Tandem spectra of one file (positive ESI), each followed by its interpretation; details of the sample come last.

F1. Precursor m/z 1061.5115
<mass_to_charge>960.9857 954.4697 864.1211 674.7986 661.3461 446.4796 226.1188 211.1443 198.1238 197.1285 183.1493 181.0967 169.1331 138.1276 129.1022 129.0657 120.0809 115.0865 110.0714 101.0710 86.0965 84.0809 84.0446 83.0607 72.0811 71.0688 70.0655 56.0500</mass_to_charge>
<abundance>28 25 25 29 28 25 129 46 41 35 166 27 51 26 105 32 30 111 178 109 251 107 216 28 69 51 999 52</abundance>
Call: Low-mass fragments fit 129.1022 C6H13N2O+, 115.0865 C5H11N2O+, 110.0714 C5H8N3+, 101.0710 C4H9N2O+, 86.0965 C5H12N+, 84.0809 C5H10N+, 84.0446 C4H6NO+, 72.0811 C4H10N+, 70.0655 C4H8N+, 56.0500 C3H6N+. Possible markers: 110.0714 (histidine immonium), 86.0965 (leucine or isoleucine immonium), 84.0446 (glutamate or glutamine fragment). tR 233 s.

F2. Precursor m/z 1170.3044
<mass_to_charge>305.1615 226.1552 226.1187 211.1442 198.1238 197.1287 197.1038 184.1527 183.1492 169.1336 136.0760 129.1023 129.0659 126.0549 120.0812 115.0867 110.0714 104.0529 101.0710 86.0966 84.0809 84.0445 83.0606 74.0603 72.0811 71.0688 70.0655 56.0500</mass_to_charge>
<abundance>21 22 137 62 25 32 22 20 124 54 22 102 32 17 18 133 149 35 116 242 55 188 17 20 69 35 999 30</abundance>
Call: Low-mass fragments fit 169.1336 C9H17N2O+, 129.1023 C6H13N2O+, 115.0867 C5H11N2O+, 110.0714 C5H8N3+, 101.0710 C4H9N2O+, 86.0966 C5H12N+, 84.0809 C5H10N+, 84.0445 C4H6NO+, 72.0811 C4H10N+, 70.0655 C4H8N+. Possible markers: 86.0966 (leucine or isoleucine immonium), 84.0445 (glutamate or glutamine fragment), 70.0655 (proline immonium). tR 240 s.

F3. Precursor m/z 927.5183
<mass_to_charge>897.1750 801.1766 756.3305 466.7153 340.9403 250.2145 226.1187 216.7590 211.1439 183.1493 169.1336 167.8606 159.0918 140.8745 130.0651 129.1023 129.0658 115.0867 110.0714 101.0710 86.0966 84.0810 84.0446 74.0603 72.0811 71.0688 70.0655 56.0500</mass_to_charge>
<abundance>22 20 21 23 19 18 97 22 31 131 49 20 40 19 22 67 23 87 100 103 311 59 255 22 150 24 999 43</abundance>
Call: Low-mass fragments fit 129.1023 C6H13N2O+, 115.0867 C5H11N2O+, 110.0714 C5H8N3+, 101.0710 C4H9N2O+, 86.0966 C5H12N+, 84.0810 C5H10N+, 84.0446 C4H6NO+, 72.0811 C4H10N+, 70.0655 C4H8N+. Possible markers: 86.0966 (leucine or isoleucine immonium), 84.0446 (glutamate or glutamine fragment), 70.0655 (proline immonium). tR 246 s.

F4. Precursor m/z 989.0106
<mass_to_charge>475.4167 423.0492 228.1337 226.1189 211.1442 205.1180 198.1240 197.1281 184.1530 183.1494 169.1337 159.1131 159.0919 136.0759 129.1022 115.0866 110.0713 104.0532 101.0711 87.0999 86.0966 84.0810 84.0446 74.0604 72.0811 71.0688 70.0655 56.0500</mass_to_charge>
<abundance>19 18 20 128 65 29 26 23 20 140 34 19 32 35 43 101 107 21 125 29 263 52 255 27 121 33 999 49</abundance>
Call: Low-mass fragments fit 115.0866 C5H11N2O+, 110.0713 C5H8N3+, 101.0711 C4H9N2O+, 86.0966 C5H12N+, 84.0810 C5H10N+, 84.0446 C4H6NO+, 72.0811 C4H10N+, 70.0655 C4H8N+. Possible markers: 86.0966 (leucine or isoleucine immonium), 84.0446 (glutamate or glutamine fragment), 70.0655 (proline immonium). tR 279 s.

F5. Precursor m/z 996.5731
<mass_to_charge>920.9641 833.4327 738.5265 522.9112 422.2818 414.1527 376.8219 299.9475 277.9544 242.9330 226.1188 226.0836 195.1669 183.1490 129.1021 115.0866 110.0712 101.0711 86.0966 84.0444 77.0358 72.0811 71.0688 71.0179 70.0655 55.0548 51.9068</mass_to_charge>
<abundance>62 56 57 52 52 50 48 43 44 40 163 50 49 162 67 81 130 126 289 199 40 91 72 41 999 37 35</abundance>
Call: Low-mass fragments fit 129.1021 C6H13N2O+, 115.0866 C5H11N2O+, 110.0712 C5H8N3+, 101.0711 C4H9N2O+, 86.0966 C5H12N+, 84.0444 C4H6NO+, 72.0811 C4H10N+, 70.0655 C4H8N+. Possible markers: 86.0966 (leucine or isoleucine immonium), 84.0444 (glutamate or glutamine fragment), 70.0655 (proline immonium). tR 280 s.

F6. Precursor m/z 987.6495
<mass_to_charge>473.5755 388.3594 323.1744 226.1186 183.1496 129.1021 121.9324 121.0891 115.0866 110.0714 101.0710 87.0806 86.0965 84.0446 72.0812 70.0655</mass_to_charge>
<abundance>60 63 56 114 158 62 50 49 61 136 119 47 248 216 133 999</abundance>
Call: Low-mass fragments fit 129.1021 C6H13N2O+, 115.0866 C5H11N2O+, 110.0714 C5H8N3+, 101.0710 C4H9N2O+, 86.0965 C5H12N+, 84.0446 C4H6NO+, 72.0812 C4H10N+, 70.0655 C4H8N+. Possible markers: 86.0965 (leucine or isoleucine immonium), 84.0446 (glutamate or glutamine fragment), 70.0655 (proline immonium). tR 283 s.

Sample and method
Source: Homo sapiens
Mass spectrometer: Q Exactive
Run details: material: human milk
Repository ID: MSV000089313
